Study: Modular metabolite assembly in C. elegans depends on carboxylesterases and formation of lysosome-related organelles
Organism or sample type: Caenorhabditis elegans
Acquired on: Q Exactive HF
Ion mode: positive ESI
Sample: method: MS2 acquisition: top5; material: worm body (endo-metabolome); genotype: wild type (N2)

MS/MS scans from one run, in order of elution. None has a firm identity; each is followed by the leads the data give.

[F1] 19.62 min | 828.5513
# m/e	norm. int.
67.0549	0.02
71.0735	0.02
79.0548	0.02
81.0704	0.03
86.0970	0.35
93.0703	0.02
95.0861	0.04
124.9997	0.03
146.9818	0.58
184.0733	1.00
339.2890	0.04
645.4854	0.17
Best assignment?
Best ion formula, uncertain: C46H80NNaO8P+. Likely class: Glycerophospholipids. Confidence 0.85.
Peak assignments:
- m/z 86.0970 C5H12N+
- m/z 146.9818 C2H5NaO4P+
- m/z 339.2890 C19H40NaO3+

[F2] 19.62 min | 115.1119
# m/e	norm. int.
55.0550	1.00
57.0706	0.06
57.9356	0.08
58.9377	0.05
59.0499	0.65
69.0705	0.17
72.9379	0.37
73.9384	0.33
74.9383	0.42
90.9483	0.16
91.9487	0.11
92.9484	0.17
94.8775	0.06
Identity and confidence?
Ion C7H15O+, likely [M+H]+ of C7H14O; structure open. Confidence 0.84.
Structure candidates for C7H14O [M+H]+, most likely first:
- 5-Methyl-2-hexanone, CC(=O)CCC(C)C, p=20%
- Heptanal, CCCCCCC=O, p=9%
- 4-methyl-2-hexanone, CCC(C)CC(C)=O, p=6%
- 3-Heptanone, CCCCC(=O)CC, p=5%
- 5-Methylhexan-3-one, CCC(=O)CC(C)C, p=3%
- something else, p=57%
Peak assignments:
- m/z 55.0550 C4H7+
- m/z 57.0706 C4H9+
- m/z 59.0499 C3H7O+
- m/z 69.0705 C5H9+

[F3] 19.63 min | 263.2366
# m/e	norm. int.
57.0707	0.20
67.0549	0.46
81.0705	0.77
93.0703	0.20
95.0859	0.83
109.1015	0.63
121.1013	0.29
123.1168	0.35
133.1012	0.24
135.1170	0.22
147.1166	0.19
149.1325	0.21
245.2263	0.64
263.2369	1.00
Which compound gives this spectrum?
Ion formula C18H31O+; adduct and structure open. Likely class: Fatty Acyls. Confidence 1.00.
Peak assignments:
- m/z 57.0707 C4H9+
- m/z 67.0549 C5H7+
- m/z 81.0705 C6H9+
- m/z 93.0703 C7H9+
- m/z 95.0859 C7H11+
- m/z 109.1015 C8H13+
- m/z 121.1013 C9H13+
- m/z 123.1168 C9H15+
- m/z 133.1012 C10H13+
- m/z 135.1170 C10H15+
- m/z 147.1166 C11H15+
- m/z 149.1325 C11H17+
- m/z 245.2263 C18H29+
- m/z 263.2369 C18H31O+ (precursor)

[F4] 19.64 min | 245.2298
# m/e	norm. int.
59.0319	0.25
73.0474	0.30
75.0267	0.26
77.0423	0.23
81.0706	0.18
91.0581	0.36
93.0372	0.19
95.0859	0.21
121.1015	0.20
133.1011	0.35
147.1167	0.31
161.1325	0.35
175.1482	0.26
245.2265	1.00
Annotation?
No formula scored well. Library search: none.

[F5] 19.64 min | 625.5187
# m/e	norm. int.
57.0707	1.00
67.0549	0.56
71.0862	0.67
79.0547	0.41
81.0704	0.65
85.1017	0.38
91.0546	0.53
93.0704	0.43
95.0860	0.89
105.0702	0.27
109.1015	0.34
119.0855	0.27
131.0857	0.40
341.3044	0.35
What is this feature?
Ion C41H69O4+, likely [M+H-H2O]+ of C41H70O5; structure open. Likely class: Glycerolipids. Confidence 0.87.
Peak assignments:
- m/z 57.0707 C4H9+
- m/z 67.0549 C5H7+
- m/z 71.0862 C5H11+
- m/z 79.0547 C6H7+
- m/z 81.0704 C6H9+
- m/z 85.1017 C6H13+
- m/z 91.0546 C7H7+
- m/z 93.0704 C7H9+
- m/z 95.0860 C7H11+
- m/z 105.0702 C8H9+
- m/z 109.1015 C8H13+
- m/z 119.0855 C9H11+
- m/z 131.0857 C10H11+

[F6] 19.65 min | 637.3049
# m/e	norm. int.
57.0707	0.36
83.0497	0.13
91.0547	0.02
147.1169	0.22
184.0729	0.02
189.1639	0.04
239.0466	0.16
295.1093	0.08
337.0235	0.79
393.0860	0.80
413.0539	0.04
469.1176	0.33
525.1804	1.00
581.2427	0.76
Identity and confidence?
Tentatively CC(C)(C)c1ccc(OP2(=O)OCC3(CO2)COP(=O)(Oc2ccc(C(C)(C)C)cc2C(C)(C)C)OC3)c(C(C)(C)C)c1 (C33H50O8P2, [M+H]+). Likely class: Organic phosphoric acids and derivatives. Confidence 0.65.
Structure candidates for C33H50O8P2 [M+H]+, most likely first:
- CC(C)(C)c1ccc(OP2(=O)OCC3(CO2)COP(=O)(Oc2ccc(C(C)(C)C)cc2C(C)(C)C)OC3)c(C(C)(C)C)c1, p=65%
- something else, p=35%
Peak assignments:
- m/z 57.0707 C4H9+
- m/z 83.0497 C5H7O+
- m/z 147.1169 C11H15+
- m/z 239.0466 C11H12O4P+
- m/z 469.1176 C21H27O8P2+
- m/z 525.1804 C25H35O8P2+
- m/z 581.2427 C29H43O8P2+

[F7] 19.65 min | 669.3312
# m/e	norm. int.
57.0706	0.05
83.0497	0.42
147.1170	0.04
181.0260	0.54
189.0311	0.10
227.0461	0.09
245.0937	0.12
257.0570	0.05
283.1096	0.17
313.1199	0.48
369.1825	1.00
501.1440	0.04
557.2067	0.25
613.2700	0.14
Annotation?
Ion C34H55O9P2+, likely [M+H]+ of C34H54O9P2; structure open. Confidence 0.83.
Structure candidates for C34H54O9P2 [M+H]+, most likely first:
- COP(=O)(OCC1(CO)COP(=O)(Oc2ccc(C(C)(C)C)cc2C(C)(C)C)OC1)Oc1ccc(C(C)(C)C)cc1C(C)(C)C (in silico), p=19%
- something else, p=81%
Peak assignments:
- m/z 57.0706 C4H9+
- m/z 83.0497 C5H7O+
- m/z 147.1170 C11H15+
- m/z 181.0260 C5H10O5P+
- m/z 189.0311 C7H10O4P+
- m/z 245.0937 C11H18O4P+
- m/z 283.1096 C14H20O4P+
- m/z 313.1199 C15H22O5P+
- m/z 557.2067 C26H39O9P2+
- m/z 613.2700 C30H47O9P2+

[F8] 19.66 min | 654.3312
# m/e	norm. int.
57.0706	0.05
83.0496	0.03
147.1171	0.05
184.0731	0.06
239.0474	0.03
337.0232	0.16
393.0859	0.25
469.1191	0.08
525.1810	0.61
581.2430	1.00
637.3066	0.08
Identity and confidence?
Best ion formula, uncertain: C33H54NO8P2+. Confidence 0.58.
Structure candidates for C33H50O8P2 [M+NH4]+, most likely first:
- CC(C)(C)c1ccc(OP2(=O)OCC3(CO2)COP(=O)(Oc2ccc(C(C)(C)C)cc2C(C)(C)C)OC3)c(C(C)(C)C)c1, p=33%
- something else, p=67%
Peak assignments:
- m/z 57.0706 C4H9+
- m/z 147.1171 C11H15+
- m/z 184.0731 C5H15NO4P+
- m/z 469.1191 C21H27O8P2+
- m/z 525.1810 C25H35O8P2+
- m/z 581.2430 C29H43O8P2+
- m/z 637.3066 C33H51O8P2+

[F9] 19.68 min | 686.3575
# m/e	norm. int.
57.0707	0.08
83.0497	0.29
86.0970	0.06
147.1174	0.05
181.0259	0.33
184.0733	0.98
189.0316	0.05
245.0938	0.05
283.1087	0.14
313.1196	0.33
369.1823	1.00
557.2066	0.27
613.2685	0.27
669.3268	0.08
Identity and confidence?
Best ion formula, uncertain: C34H58NO9P2+. Another ion of the same compound would help confirm this. Confidence 0.84.
Peak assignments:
- m/z 57.0707 C4H9+
- m/z 83.0497 C5H7O+
- m/z 147.1174 C11H15+
- m/z 181.0259 C5H10O5P+
- m/z 184.0733 C5H15NO4P+
- m/z 189.0316 C7H10O4P+
- m/z 245.0938 C11H18O4P+
- m/z 557.2066 C26H39O9P2+

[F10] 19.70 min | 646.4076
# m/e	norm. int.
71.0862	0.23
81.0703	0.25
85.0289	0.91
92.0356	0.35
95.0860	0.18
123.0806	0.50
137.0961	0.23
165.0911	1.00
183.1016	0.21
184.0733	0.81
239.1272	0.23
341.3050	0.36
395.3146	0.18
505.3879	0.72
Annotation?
Best ion formula, uncertain: C33H61NO9P+. Confidence 0.77.
Peak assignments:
- m/z 71.0862 C5H11+
- m/z 81.0703 C6H9+
- m/z 85.0289 C4H5O2+
- m/z 95.0860 C7H11+
- m/z 123.0806 C8H11O+
- m/z 137.0961 C9H13O+
- m/z 165.0911 C10H13O2+
- m/z 183.1016 C10H15O3+
- m/z 184.0733 C5H15NO4P+
- m/z 341.3050 C21H41O3+

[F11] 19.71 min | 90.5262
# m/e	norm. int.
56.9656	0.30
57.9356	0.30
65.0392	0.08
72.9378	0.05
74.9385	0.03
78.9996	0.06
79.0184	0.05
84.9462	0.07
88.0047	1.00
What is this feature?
No formula scored well. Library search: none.

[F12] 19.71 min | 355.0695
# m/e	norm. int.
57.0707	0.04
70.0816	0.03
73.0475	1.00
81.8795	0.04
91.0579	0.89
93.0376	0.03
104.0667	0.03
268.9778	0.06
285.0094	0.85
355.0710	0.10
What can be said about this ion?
Reads as siloxane background ion. Confidence 0.95.

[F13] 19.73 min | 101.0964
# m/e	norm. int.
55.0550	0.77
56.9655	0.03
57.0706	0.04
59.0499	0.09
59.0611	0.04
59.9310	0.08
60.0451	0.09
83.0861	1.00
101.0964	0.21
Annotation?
Ion C6H13O+, likely [M+H]+ of C6H12O; structure open. Confidence 0.73.
Peak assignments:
- m/z 55.0550 C4H7+
- m/z 59.0499 C3H7O+
- m/z 83.0861 C6H11+
- m/z 101.0964 C6H13O+ (precursor)

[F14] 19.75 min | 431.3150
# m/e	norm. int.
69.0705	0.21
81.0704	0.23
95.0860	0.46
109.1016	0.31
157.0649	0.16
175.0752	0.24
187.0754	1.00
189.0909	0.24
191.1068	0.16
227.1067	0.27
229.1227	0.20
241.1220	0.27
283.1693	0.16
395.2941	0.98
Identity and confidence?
Ion C27H43O4+, likely [M+H]+ of C27H42O4; structure open. Likely class: Steroids and steroid derivatives. Confidence 0.87.
Peak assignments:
- m/z 69.0705 C5H9+
- m/z 81.0704 C6H9+
- m/z 95.0860 C7H11+
- m/z 109.1016 C8H13+
- m/z 157.0649 C11H9O+
- m/z 175.0752 C11H11O2+
- m/z 187.0754 C12H11O2+
- m/z 189.0909 C12H13O2+
- m/z 191.1068 C12H15O2+
- m/z 227.1067 C15H15O2+
- m/z 229.1227 C15H17O2+

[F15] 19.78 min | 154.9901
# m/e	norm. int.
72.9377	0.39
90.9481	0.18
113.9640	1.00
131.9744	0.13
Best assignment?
Reads as inorganic or metal-containing ion. Confidence 0.80.

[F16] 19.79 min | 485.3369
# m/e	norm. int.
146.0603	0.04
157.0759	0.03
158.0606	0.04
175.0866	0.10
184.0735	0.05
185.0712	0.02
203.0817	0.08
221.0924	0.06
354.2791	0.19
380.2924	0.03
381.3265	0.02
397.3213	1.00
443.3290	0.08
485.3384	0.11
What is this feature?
Best ion formula, uncertain: C29H45N2O4+.

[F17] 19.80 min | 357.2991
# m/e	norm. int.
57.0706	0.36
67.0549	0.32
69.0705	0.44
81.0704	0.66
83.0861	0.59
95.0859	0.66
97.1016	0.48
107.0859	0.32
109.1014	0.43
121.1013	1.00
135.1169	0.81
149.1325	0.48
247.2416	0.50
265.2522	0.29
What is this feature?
Tentatively the lipid MG 18:1 (C21H40O4, [M+H]+). Confidence 0.51.
Peak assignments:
- m/z 57.0706 C4H9+
- m/z 67.0549 C5H7+
- m/z 69.0705 C5H9+
- m/z 81.0704 C6H9+
- m/z 83.0861 C6H11+
- m/z 95.0859 C7H11+
- m/z 97.1016 C7H13+
- m/z 107.0859 C8H11+
- m/z 109.1014 C8H13+
- m/z 121.1013 C9H13+
- m/z 135.1169 C10H15+
- m/z 149.1325 C11H17+

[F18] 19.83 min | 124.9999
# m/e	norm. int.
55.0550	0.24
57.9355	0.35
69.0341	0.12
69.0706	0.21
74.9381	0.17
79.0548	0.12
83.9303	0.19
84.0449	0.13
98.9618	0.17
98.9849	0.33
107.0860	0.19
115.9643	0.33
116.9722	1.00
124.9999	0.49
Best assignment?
Ion formula C2H6O4P+; adduct and structure open. May be an in-source fragment. Some main peaks are unassigned, so the spectrum may be mixed.

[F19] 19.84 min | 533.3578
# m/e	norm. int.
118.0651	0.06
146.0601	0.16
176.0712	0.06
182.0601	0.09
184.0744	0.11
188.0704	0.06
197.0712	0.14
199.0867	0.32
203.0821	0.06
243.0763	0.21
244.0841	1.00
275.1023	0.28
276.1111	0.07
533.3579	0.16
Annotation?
Low-mass fragments fit 146.0601 C9H8NO+, 118.0651 C8H8N+. No formula scored well. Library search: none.

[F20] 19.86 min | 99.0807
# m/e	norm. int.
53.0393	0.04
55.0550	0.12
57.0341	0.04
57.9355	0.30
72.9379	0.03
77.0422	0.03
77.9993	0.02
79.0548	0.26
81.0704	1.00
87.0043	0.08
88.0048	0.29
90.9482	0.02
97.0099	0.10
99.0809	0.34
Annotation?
Ion C6H11O+, likely [M+H]+ of C6H10O; structure open. Confidence 0.78.
Structure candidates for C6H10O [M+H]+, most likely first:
- Cyclohexanone, O=C1CCCCC1, p=10%
- something else, p=90%
Peak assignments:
- m/z 55.0550 C4H7+
- m/z 57.0341 C3H5O+
- m/z 81.0704 C6H9+
- m/z 99.0809 C6H11O+ (precursor)

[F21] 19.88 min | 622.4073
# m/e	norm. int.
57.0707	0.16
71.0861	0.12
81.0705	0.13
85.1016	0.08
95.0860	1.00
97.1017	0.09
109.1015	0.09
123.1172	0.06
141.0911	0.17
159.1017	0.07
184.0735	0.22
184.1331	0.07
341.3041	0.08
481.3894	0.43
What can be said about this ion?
Neutral losses: C2H8NO4P to 481.3894. Low-mass fragments fit 159.1017 C8H15O3+, 141.0911 C8H13O2+, 123.1172 C9H15+, 109.1015 C8H13+, 97.1017 C7H13+, 95.0860 C7H11+, 85.1016 C6H13+, 81.0705 C6H9+, 71.0861 C5H11+. No formula scored well. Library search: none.

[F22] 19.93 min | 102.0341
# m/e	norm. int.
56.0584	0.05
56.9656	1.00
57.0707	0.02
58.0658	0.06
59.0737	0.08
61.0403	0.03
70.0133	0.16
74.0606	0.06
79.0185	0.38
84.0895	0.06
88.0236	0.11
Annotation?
No formula scored well. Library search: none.

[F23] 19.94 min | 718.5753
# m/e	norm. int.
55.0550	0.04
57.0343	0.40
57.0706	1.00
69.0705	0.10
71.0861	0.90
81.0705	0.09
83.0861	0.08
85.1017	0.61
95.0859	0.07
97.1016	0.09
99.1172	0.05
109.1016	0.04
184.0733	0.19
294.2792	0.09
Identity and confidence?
Ion C40H81NO7P+, likely [M+H]+ of C40H80NO7P; structure open. Likely class: Glycerophospholipids. Confidence 0.80.
Peak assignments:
- m/z 57.0343 C3H5O+
- m/z 57.0706 C4H9+
- m/z 69.0705 C5H9+
- m/z 71.0861 C5H11+
- m/z 81.0705 C6H9+
- m/z 83.0861 C6H11+
- m/z 85.1017 C6H13+
- m/z 95.0859 C7H11+
- m/z 97.1016 C7H13+
- m/z 99.1172 C7H15+
- m/z 184.0733 C5H15NO4P+
- m/z 294.2792 C19H36NO+

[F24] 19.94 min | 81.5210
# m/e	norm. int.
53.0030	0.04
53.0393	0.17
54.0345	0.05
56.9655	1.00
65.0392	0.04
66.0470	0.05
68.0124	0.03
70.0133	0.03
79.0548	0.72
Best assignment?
No formula scored well. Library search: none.

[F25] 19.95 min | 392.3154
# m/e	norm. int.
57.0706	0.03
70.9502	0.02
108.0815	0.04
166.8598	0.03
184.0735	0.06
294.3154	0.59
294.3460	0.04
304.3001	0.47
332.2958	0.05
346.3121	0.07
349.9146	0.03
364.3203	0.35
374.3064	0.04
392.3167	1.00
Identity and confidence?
Best ion formula, uncertain: C24H42NO3+.

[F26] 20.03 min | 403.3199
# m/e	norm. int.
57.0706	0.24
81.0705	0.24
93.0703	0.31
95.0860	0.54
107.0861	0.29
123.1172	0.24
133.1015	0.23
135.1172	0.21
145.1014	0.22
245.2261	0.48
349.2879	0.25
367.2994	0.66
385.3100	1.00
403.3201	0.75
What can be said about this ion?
Ion formula C26H43O3+; adduct and structure open. Confidence 0.99.
Peak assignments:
- m/z 57.0706 C4H9+
- m/z 81.0705 C6H9+
- m/z 93.0703 C7H9+
- m/z 95.0860 C7H11+
- m/z 107.0861 C8H11+
- m/z 123.1172 C9H15+
- m/z 133.1015 C10H13+
- m/z 135.1172 C10H15+
- m/z 145.1014 C11H13+
- m/z 403.3201 C26H43O3+ (precursor)

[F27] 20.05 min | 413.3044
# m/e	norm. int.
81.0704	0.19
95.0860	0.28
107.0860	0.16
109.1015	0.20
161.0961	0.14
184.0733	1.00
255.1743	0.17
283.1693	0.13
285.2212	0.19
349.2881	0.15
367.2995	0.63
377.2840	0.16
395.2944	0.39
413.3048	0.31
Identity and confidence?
Neutral losses: 2 H2O to 377.2840, CH2O2 to 367.2995. Low-mass fragments fit 109.1015 C8H13+, 107.0860 C8H11+, 95.0860 C7H11+, 81.0704 C6H9+. No formula scored well. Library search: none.

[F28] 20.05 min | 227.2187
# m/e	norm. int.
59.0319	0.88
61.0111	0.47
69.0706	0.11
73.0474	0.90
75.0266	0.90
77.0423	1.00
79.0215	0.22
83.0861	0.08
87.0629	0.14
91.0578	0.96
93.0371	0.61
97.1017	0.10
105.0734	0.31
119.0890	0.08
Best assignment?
No formula scored well. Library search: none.

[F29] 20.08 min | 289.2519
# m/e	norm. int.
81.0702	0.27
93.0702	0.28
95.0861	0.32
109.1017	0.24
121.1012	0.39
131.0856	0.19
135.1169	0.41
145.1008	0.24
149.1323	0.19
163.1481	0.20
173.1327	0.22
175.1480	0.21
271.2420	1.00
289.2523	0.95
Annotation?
Ion C20H33O+, likely [M+H-H2O]+ of C20H34O2; structure open. Likely class: Fatty Acyls. Confidence 0.84.
Peak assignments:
- m/z 81.0702 C6H9+
- m/z 93.0702 C7H9+
- m/z 95.0861 C7H11+
- m/z 109.1017 C8H13+
- m/z 121.1012 C9H13+
- m/z 131.0856 C10H11+
- m/z 135.1169 C10H15+
- m/z 145.1008 C11H13+
- m/z 149.1323 C11H17+
- m/z 163.1481 C12H19+
- m/z 173.1327 C13H17+
- m/z 175.1480 C13H19+
- m/z 271.2420 C20H31+
- m/z 289.2523 C20H33O+ (precursor)
